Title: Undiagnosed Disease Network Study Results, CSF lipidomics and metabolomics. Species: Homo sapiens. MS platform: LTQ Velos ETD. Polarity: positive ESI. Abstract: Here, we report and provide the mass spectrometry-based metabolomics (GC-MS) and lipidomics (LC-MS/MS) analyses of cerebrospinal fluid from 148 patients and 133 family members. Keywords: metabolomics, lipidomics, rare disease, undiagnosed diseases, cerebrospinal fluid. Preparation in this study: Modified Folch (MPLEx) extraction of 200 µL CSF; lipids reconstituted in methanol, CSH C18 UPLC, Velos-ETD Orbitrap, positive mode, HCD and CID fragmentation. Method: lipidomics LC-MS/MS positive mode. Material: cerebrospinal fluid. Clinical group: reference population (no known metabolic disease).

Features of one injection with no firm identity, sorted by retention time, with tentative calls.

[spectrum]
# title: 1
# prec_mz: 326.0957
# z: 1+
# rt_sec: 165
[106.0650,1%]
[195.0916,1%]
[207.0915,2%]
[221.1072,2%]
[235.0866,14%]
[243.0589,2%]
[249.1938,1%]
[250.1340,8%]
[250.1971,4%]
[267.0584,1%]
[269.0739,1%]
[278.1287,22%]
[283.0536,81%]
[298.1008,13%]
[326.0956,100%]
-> Precursor loses CO to 298.1008. Fragment formulas: 298.1008 C16H16N3OS+, 283.0536 C15H11N2O2S+, 278.1287 C17H16N3O+, 250.1340 C16H16N3+, 235.0866 C15H11N2O+. Ion formula probably C17H16N3O2S+. Estimated probability 0.80.

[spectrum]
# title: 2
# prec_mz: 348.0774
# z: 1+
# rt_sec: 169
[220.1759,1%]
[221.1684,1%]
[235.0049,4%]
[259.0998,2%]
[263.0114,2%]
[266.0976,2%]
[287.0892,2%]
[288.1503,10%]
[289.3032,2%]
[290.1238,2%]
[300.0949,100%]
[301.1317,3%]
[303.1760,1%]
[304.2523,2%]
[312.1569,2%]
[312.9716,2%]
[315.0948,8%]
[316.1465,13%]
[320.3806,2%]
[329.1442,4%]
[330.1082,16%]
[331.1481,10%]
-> Ion formula probably C17H15N3NaO2S+. Another ion of the same compound would help confirm this. Much of the strong signal is not assigned to this ion.

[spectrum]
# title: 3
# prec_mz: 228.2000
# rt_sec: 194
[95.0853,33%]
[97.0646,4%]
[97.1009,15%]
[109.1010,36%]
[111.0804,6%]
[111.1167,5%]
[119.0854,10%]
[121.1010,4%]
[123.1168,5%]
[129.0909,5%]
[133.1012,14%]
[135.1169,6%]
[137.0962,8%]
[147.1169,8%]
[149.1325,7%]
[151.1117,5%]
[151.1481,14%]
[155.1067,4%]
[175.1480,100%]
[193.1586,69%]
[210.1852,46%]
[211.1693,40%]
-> No annotation.

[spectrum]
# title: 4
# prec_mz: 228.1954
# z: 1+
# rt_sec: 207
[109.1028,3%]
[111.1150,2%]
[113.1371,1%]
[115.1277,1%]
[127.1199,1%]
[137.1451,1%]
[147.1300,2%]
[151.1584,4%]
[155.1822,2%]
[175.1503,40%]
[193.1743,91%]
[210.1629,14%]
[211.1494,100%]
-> The ion is C13H26NO2+. A better scan would help confirm this. Much of the strong signal is not assigned to this ion.

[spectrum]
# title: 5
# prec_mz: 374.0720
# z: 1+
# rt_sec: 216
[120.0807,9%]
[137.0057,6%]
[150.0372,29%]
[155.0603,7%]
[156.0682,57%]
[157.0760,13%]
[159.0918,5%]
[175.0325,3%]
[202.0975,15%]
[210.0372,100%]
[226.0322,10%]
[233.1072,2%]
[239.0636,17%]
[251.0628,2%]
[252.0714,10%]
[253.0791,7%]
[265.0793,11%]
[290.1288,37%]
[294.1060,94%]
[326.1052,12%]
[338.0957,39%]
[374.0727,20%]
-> Ranked ion formulas (unconfirmed): C16H18FKN3O2S+ 0.57; C18H17ClN3O2S+ 0.19. Top candidate: [M+K]+ of C16H18FN3O2S. If C16H18FKN3O2S+: assigned ions: 326.1052 C16H18FKN3O+, 294.1060 C14H17FN3OS+, 290.1288 C15H17FN3O2+, 120.0807 C8H10N+.

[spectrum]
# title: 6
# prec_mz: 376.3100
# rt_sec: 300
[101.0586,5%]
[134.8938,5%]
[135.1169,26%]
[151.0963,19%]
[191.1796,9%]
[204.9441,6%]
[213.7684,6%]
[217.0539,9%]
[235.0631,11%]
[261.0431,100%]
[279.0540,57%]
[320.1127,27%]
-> By mass alone: 151.0963 C6H15O4+, 135.1169 C10H15+.

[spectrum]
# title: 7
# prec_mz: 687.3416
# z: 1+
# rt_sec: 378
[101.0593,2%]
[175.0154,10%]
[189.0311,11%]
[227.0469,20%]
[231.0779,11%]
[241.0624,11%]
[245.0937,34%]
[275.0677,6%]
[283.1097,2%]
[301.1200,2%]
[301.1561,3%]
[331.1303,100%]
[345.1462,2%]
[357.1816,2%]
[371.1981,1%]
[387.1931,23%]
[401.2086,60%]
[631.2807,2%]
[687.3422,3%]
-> Ranked ion formulas (unconfirmed): C41H52O7P+ 0.09.

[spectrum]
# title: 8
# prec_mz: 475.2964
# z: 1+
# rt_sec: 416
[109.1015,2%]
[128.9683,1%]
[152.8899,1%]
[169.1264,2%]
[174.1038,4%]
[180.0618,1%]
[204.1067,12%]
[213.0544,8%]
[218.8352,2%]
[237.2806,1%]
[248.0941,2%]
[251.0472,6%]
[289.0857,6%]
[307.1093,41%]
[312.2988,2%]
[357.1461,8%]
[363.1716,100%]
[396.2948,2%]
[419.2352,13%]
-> Precursor loses C4H8 to 419.2352. Assigned ions: 419.2352 C24H36O4P+, 363.1716 C20H28O4P+, 307.1093 C16H20O4P+, 251.0472 C12H12O4P+. Likely formula C28H43O4P ([M+H]+, ion C28H44O4P+). Estimated probability 0.90.
Structure candidates for C28H43O4P [M+H]+, most likely first: bis(2,4-ditert-butylphenyl) hydrogen phosphate, CC(C)(C)c1ccc(OP(=O)(O)Oc2ccc(C(C)(C)C)cc2C(C)(C)C)c(C(C)(C)C)c1 (0.45); bis(3,5-ditert-butylphenyl) hydrogen phosphate, CC(C)(C)c1cc(OP(=O)(O)Oc2cc(C(C)(C)C)cc(C(C)(C)C)c2)cc(C(C)(C)C)c1 (0.07); bis(2,6-ditert-butylphenyl) hydrogen phosphate, CC(C)(C)c1cccc(C(C)(C)C)c1OP(=O)(O)Oc1c(C(C)(C)C)cccc1C(C)(C)C (0.06); bis(3,5-ditert-butyl-4-hydroxyphenyl)phosphinic acid, CC(C)(C)c1cc(P(=O)(O)c2cc(C(C)(C)C)c(O)c(C(C)(C)C)c2)cc(C(C)(C)C)c1O (0.04); something else (0.38)
